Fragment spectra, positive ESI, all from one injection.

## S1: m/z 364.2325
62.9941/23
97.0650/41 C6H9O+
101.0595/78 C5H9O2+
109.0648/39 C7H9O+
115.0754/74 C6H11O2+
123.0803/39 C8H11O+
125.0593/54 C7H9O2+
127.0388/21 C6H7O3+
169.0856/100 C9H13O3+
176.0295/22
Assignment: C17H34NO7+; most likely C17H30O7 as [M+NH4]+. No structure assigned. RT = 3.3 min

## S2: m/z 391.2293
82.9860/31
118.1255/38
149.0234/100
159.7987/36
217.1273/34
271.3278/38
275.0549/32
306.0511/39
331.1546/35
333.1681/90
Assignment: Ion formula probably C17H36NaO8+. Another ion of the same compound would help confirm this. RT = 6.3 min

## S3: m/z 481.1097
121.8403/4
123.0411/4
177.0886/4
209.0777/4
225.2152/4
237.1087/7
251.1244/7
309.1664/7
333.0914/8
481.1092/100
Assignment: Ion formula probably C23H22NaO10+. Another ion of the same compound would help confirm this. RT = 6.6 min

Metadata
Instrument: LTQ Orbitrap Elite
Run details: method: LC-MS/MS positive mode, LTQ Orbitrap Elite; run type: blank
Title: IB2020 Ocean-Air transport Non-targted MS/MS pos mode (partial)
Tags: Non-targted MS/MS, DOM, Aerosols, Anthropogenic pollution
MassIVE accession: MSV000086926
